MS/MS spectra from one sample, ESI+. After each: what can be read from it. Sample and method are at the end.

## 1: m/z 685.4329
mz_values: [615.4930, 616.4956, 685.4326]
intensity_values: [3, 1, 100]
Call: The ion is C42H63NaO4P+. This ion alone may not settle the call. Retention 9.8 min.

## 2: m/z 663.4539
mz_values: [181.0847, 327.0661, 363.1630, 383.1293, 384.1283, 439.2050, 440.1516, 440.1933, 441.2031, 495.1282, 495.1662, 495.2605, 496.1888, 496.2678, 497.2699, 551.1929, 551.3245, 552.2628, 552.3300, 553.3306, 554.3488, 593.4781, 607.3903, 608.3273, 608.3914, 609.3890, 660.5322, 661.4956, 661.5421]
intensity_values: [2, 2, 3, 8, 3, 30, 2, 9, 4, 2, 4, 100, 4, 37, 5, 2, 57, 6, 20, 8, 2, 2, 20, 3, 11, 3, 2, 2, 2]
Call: Precursor loses C4H8 to 607.3903. Fragment formulas: 607.3903 C38H56O4P+, 551.3245 C34H48O4P+, 495.2605 C30H40O4P+, 439.2050 C26H32O4P+. [M+H]+ of C42H63O4P, probably Tris(2,4-di-tert-butylphenyl)phosphate, CC(C)(C)c1ccc(OP(=O)(Oc2ccc(C(C)(C)C)cc2C(C)(C)C)Oc2ccc(C(C)(C)C)cc2C(C)(C)C)c(C(C)(C)C)c1. Class: Organic phosphoric acids and derivatives. Retention 9.8 min.
Chance of each structure for C42H63O4P [M+H]+: 82% Tris(2,4-di-tert-butylphenyl)phosphate, CC(C)(C)c1ccc(OP(=O)(Oc2ccc(C(C)(C)C)cc2C(C)(C)C)Oc2ccc(C(C)(C)C)cc2C(C)(C)C)c(C(C)(C)C)c1; 18% not listed

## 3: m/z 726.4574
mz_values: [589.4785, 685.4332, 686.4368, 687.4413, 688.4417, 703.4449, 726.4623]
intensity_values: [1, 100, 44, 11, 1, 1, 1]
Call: Formula candidates: C42H64NO9+ 0.12. Retention 9.8 min.

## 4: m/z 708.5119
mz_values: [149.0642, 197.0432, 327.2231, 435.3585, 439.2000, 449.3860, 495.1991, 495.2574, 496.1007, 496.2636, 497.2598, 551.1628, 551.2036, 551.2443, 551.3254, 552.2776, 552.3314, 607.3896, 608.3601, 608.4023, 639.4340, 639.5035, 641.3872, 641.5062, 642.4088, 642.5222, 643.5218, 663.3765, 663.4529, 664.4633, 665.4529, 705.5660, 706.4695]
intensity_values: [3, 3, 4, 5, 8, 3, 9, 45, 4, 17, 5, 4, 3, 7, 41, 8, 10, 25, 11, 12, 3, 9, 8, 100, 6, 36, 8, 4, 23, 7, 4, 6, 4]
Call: Precursor loses C2H7N to 663.4529. Formula candidates: C37H75NO9P+ 0.12. Retention 9.8 min.

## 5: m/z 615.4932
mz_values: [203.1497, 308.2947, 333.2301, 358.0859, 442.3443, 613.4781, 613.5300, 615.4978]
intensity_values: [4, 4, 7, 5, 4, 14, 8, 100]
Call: Tentative composition C39H67O5+. A better scan would help confirm this. Retention 9.9 min.

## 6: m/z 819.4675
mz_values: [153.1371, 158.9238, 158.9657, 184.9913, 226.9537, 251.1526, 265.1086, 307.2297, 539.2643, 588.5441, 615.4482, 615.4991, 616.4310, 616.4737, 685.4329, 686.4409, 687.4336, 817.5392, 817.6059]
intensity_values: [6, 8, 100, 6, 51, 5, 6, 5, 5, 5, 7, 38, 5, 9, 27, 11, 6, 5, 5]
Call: Tentative composition C36H78NaO14P2+. A better scan would help confirm this. Much of the strong signal is not assigned to this ion. Retention 9.9 min.

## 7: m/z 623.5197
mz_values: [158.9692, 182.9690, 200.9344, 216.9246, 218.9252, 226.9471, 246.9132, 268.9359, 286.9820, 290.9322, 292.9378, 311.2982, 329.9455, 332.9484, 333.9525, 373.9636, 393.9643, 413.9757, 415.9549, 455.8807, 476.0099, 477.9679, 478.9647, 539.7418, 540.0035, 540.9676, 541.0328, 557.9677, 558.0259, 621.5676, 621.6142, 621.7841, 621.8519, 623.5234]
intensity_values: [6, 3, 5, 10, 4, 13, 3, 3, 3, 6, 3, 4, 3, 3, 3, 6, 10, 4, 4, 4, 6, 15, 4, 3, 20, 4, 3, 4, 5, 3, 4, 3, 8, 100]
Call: Reads as inorganic or metal-containing ion. A better scan would help confirm this. Retention 10.1 min.

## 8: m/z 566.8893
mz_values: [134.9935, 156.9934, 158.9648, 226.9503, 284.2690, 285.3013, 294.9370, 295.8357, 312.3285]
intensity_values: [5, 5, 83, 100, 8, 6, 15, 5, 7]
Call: Reads as inorganic or metal-containing ion. Retention 10.1 min.

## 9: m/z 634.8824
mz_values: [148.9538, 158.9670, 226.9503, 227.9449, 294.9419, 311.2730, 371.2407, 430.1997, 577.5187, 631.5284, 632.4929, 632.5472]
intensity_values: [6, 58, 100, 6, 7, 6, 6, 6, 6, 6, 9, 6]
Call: Reads as inorganic or metal-containing ion. Retention 10.6 min.

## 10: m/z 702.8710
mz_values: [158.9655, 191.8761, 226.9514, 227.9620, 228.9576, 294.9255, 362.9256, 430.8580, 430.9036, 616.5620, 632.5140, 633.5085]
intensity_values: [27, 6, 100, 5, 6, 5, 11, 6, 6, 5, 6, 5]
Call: Probably not a sample metabolite as such: salt cluster ion, C10O10F15Na6+. Retention 10.6 min.

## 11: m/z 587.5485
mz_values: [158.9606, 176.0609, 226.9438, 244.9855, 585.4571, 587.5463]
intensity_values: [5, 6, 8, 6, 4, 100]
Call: Reads as inorganic or metal-containing ion. A better scan would help confirm this. Retention 10.6 min.

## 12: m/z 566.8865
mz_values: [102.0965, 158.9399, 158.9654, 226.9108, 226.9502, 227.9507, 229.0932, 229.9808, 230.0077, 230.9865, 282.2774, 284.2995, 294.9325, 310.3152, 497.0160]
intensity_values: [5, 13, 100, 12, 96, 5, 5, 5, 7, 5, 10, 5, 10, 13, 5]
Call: Probably not a sample metabolite as such: salt cluster ion, C8H8O16Na9+. Retention 10.6 min.

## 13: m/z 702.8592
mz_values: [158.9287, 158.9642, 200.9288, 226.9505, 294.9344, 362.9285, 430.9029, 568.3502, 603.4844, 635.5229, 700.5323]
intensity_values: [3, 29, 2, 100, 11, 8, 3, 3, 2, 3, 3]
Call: Probably not a sample metabolite as such: salt cluster ion, C7H14O21P2Na9+. Retention 10.7 min.

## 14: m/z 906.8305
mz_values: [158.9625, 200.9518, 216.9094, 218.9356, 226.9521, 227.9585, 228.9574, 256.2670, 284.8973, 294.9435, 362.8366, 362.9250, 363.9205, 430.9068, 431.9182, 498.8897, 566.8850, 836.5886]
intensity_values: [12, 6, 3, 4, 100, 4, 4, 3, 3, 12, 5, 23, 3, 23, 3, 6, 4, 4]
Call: Probably not a sample metabolite as such: salt cluster ion, C13H13O26Na14+. A better scan would help confirm this. Retention 10.7 min.

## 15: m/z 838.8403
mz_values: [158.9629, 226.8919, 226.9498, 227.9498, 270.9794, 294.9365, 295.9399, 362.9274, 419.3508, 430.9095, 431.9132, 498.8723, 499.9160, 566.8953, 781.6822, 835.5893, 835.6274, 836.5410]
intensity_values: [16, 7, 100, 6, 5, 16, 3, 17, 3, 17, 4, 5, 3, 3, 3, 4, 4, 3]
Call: Probably not a sample metabolite as such: salt cluster ion, C12H8O20F6Na11+. Retention 10.8 min.

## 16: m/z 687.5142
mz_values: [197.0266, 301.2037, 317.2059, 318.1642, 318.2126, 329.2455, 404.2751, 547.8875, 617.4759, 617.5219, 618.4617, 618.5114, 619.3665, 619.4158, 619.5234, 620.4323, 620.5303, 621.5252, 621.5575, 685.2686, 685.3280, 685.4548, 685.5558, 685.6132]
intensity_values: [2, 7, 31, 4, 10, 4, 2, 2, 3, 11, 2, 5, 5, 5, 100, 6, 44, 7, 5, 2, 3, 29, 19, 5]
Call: Reads as inorganic or metal-containing ion. Retention 10.8 min.

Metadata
Source given for the study: animalia
Mass spectrometer: maXis
Preparation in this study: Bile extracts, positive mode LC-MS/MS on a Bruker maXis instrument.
Material: bile
Method: positive mode LC-MS/MS, maXis
Dataset: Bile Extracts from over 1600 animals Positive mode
